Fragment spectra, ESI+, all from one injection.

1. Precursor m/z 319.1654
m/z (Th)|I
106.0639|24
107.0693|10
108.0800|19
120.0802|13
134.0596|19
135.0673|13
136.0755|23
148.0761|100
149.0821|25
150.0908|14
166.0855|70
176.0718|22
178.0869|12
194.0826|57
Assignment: Ion C17H23N2O4+, likely [M+H]+ of C17H22N2O4; structure open. Elutes at 2.2 min.

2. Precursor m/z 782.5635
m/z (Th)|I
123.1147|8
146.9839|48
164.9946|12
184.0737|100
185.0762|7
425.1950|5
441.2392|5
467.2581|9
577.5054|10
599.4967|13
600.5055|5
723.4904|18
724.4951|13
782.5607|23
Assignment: Ion formula probably C42H82NNaO8P+. Class: Glycerophospholipids. Elutes at 4.9 min.

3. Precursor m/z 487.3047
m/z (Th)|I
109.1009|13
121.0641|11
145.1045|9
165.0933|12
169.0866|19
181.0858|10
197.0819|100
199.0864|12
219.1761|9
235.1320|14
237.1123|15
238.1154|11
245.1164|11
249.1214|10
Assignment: Fragment formulas: 237.1123 C13H17O4+, 197.0819 C10H13O4+, 169.0866 C9H13O3+. Ion formula probably C29H43O6+. Elutes at 5.5 min.

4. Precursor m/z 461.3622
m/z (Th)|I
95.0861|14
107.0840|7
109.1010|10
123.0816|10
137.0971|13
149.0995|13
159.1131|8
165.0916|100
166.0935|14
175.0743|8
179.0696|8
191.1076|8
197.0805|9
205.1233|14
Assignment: Ion C29H49O4+, likely [M+H]+ of C29H48O4; structure open. Class: Prenol lipids. Elutes at 4.6 min.
Structure candidates for C29H48O4 [M+H]+, most likely first: 13'-carboxy-alpha-tocopherol, Cc1c(C)c2c(c(C)c1O)CCC(C)(CCCC(C)CCCC(C)CCCC(C)C(=O)O)O2, p=40%; none of these, p=60%

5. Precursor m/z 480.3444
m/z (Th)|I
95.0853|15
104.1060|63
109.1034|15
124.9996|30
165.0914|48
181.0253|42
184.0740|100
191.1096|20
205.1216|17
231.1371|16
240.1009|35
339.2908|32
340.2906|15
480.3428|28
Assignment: Fragments: 339.2908 C21H39O3+, 184.0740 C5H15NO4P+, 181.0253 C5H10O5P+, 165.0914 C10H13O2+, 124.9996 C2H6O4P+, 104.1060 C5H14NO+. Ion C24H51NO6P+, likely [M+H]+ of C24H50NO6P; structure open. Class: Glycerophospholipids. Elutes at 3.8 min.

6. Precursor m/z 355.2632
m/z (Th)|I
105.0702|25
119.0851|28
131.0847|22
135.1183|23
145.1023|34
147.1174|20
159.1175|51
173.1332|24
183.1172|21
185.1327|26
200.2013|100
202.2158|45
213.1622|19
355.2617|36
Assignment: Fragment formulas: 185.1327 C14H17+, 173.1332 C13H17+, 159.1175 C12H15+, 145.1023 C11H13+, 119.0851 C9H11+, 105.0702 C8H9+. Ion C24H35O2+, likely [M+H-2H2O]+ of C24H38O4; structure open. Class: Steroids and steroid derivatives. Elutes at 2.5 min.

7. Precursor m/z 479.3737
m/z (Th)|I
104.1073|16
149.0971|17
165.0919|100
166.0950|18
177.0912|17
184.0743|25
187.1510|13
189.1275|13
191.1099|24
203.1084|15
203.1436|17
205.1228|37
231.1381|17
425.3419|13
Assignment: Fragments: 205.1228 C13H17O2+, 165.0919 C10H13O2+. Ion formula probably C29H51O5+. Class: Prenol lipids. Elutes at 3.9 min.
Structure candidates for C29H50O5 [M+H]+, most likely first: Cc1c(C)c2c(c(C)c1O)CCC(C)(CCCC(CO)CCCC(CO)CCCC(C)CO)O2, p=8%; Cc1c(C)c2c(c(C)c1O)CCC(C)(CCCC(C)CCCC(C)(O)CCC(O)C(C)(C)O)O2, p=5%; CCC(O)C(O)CCC(C)(O)CCCC(C)CCCC1(C)CCc2c(C)c(O)c(C)c(C)c2O1, p=4%; none of these, p=83%

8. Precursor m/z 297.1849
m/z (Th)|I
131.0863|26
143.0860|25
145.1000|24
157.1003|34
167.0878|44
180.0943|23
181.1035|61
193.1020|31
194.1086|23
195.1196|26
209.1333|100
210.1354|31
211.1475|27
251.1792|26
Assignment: Ion formula probably C20H25O2+. Elutes at 2.4 min.

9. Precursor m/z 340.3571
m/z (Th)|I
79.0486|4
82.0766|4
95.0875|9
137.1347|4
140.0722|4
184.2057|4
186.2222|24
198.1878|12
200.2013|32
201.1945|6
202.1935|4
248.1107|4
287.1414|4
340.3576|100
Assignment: Main product ions: 200.2013 C12H26NO+, 186.2222 C12H28N+. Ion formula probably C22H46NO+. Elutes at 3.5 min.

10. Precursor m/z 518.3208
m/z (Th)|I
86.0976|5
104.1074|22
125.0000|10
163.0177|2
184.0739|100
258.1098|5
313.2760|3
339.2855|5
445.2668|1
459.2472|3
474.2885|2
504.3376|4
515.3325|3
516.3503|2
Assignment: Ion C26H49NO7P+, likely [M+H]+ of C26H48NO7P; structure open. Class: Glycerophospholipids. Elutes at 3.8 min.

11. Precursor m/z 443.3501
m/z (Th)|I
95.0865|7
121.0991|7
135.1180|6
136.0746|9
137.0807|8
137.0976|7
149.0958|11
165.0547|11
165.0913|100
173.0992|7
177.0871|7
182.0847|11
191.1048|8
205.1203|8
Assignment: Ion formula probably C29H47O3+. This scan alone may not settle the call. Elutes at 4.6 min.

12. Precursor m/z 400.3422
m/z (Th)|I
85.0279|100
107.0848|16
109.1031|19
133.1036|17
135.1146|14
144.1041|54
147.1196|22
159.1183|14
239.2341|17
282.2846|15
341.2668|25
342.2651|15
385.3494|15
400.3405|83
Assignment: Composition C23H46NO4+; not identified further. Elutes at 4.5 min.

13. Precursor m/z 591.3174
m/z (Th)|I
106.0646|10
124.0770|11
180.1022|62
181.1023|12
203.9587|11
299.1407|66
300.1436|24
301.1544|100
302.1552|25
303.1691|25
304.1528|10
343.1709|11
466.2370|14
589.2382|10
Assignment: Fragment formulas: 301.1544 C17H21N2O3+, 299.1407 C17H19N2O3+, 181.1023 C14H13+, 180.1022 C10H14NO2+. Ion formula probably C33H43N4O6+. Class: Tetrapyrroles and derivatives. Elutes at 4.4 min.

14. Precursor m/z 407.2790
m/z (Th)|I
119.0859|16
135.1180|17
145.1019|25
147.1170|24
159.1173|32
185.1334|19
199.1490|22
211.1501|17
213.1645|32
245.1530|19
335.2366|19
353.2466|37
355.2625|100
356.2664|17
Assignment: Composition C24H39O5+; not identified further. Class: Steroids and steroid derivatives. Elutes at 2.6 min.

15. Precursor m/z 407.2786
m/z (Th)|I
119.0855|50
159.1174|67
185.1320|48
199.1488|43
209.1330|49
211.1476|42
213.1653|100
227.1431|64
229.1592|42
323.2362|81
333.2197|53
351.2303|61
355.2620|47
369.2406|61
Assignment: Ion C24H39O5+, likely [M+H]+ of C24H38O5; structure open. Class: Steroids and steroid derivatives. This scan alone may not settle the call. Elutes at 2.4 min.
Structure candidates for C24H38O5 [M+H]+, most likely first: 3beta,7alpha,12alpha-Trihydroxychol-5-en-24-oic Acid, CC(CCC(=O)O)C1CCC2C3C(O)C=C4CC(O)CCC4(C)C3CC(O)C12C, p=21%; CC(CCC(=O)O)C1CC(=O)C2C3CCC4CC(O)CCC4(C)C3CC(O)C12C, p=4%; none of these, p=75%

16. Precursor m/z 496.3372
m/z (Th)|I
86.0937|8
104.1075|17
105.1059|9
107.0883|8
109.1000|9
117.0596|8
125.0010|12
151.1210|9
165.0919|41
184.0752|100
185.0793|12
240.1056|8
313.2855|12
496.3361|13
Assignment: Assigned ions: 184.0752 C12H10NO+, 165.0919 C10H13O2+, 125.0010 C2H6O4P+, 104.1075 C5H14NO+. Ion formula probably C24H51NO7P+. Class: Glycerophospholipids. Elutes at 4.6 min.

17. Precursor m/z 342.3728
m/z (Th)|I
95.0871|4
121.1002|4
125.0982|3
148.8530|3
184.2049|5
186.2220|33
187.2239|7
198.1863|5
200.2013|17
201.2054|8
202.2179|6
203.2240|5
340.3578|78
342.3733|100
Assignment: Ion C22H48NO+, likely [M]+ of C22H48NO; structure open. Elutes at 3.5 min.

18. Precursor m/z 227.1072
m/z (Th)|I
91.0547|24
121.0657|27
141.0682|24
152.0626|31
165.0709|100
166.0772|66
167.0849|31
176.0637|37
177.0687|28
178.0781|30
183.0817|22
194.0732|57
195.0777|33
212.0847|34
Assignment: [M+H]+ of C15H14O2; best candidate, uncertain: Pinosylvin methyl ether, COc1cc(O)cc(C=Cc2ccccc2)c1. Class: Stilbenes. Elutes at 3.1 min.
Structure candidates for C15H14O2 [M+H]+, most likely first: Pinosylvin methyl ether, COc1cc(O)cc(C=Cc2ccccc2)c1, p=62%; 5-methoxy-2-[(E)-2-phenylethenyl]phenol, COc1ccc(C=Cc2ccccc2)c(O)c1, p=6%; none of these, p=32%

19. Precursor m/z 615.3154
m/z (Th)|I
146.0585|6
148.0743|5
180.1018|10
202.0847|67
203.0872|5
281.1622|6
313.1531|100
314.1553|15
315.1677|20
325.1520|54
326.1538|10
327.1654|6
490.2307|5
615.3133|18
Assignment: [M+Na]+ of C33H44N4O6, probably Urobilinogen, CCC1=C(C)C(Cc2[nH]c(Cc3[nH]c(CC4NC(=O)C(C)=C4CC)c(C)c3CCC(=O)O)c(CCC(=O)O)c2C)NC1=O. Class: Tetrapyrroles and derivatives. Elutes at 2.8 min.
Structure candidates for C33H44N4O6 [M+Na]+, most likely first: Urobilinogen, CCC1=C(C)C(Cc2[nH]c(Cc3[nH]c(CC4NC(=O)C(C)=C4CC)c(C)c3CCC(=O)O)c(CCC(=O)O)c2C)NC1=O, p=71%; CCC1=C(C)C(Cc2[nH]c(Cc3[nH]c(CC4NC(=O)C(CC)=C4C)c(C)c3CCC(=O)O)c(CCC(=O)O)c2C)NC1=O, p=8%; none of these, p=21%

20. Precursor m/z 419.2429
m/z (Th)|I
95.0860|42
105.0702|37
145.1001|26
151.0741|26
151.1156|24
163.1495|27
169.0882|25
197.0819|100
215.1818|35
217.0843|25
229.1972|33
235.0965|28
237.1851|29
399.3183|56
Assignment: Ion formula probably C24H35O6+. Elutes at 4.2 min.

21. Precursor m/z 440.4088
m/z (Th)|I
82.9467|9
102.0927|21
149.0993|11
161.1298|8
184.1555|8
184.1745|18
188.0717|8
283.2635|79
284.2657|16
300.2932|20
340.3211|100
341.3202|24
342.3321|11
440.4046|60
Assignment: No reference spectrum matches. Formula candidates: C27H54NO3+ 0.69. Top candidate: [M+H]+ of C27H53NO3. Low-mass fragments fit 102.0927 C5H12NO+. Elutes at 5.1 min.

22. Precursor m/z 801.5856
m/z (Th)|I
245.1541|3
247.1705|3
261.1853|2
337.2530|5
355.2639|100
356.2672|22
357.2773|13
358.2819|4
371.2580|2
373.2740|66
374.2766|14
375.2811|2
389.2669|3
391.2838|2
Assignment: Ion formula probably C48H81O9+. This scan alone may not settle the call. Elutes at 2.7 min.
Structure candidates for C48H80O9 [M+H]+, most likely first: CC(CCC(=O)O)C1CCC(C)C2C(O)CC3CC(OC(=O)CCC(C)C4CCC5C6C(O)CC7CC(O)CCC7(C)C6CC(O)C45C)CCC3(C)C2CC(O)C1, p=25%; none of these, p=75%

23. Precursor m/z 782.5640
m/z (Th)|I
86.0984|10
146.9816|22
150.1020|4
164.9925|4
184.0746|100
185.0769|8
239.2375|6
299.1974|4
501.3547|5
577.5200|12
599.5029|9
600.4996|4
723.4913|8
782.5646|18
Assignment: Ion C44H81NO8P+, likely [M+H]+ of C44H80NO8P; structure open. This scan alone may not settle the call. Elutes at 4.6 min.

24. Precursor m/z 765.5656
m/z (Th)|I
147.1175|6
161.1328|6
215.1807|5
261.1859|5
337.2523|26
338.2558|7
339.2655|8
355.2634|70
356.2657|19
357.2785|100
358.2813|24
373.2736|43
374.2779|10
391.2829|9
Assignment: Ion formula probably C48H77O7+. Elutes at 2.9 min.

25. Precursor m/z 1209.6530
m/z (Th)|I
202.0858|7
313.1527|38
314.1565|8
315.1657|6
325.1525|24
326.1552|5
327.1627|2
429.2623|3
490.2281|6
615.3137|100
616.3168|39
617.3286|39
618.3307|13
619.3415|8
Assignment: Ion formula probably C66H88N8NaO12+. What was isolated is the M+2 isotope of that ion. Elutes at 2.8 min.

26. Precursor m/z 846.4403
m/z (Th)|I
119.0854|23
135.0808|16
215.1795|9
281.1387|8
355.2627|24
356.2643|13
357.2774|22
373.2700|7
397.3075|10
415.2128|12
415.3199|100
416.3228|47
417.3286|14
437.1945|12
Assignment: Ion formula probably C48H64NO12+. Another ion of the same compound would help confirm this. Elutes at 3.1 min.

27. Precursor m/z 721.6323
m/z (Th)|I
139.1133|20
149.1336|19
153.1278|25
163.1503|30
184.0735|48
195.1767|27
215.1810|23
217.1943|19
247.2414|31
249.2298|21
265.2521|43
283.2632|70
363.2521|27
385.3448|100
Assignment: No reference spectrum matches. Formula: undetermined. Low-mass fragments fit 149.1336 C11H17+. Elutes at 4.5 min.

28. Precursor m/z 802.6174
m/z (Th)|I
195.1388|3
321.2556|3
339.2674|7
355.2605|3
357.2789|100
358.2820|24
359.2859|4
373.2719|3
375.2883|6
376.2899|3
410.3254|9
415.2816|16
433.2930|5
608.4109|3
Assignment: [2M+NH4]+ of C24H40O4; probably ChenoDeoxyCholic acid, CC(CCC(=O)O)C1CCC2C3C(O)CC4CC(O)CCC4(C)C3CCC12C or a near isomer. Class: Steroids and steroid derivatives. Another ion of the same compound would help confirm this. Elutes at 3.2 min.

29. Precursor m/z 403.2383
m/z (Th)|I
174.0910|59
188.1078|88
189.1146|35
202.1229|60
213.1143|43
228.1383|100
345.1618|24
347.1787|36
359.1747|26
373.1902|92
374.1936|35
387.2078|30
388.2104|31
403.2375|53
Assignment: Possibly a dimer of the ion at 202.1229. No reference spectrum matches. Formula: undetermined. Losses from the precursor: C4H8 to 347.1787. Elutes at 5.0 min.

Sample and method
Organism or sample type: Mus musculus
MS platform: impact
Run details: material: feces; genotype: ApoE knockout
Title: ApoE-Knockout Mice Hypoxia Antibiotics
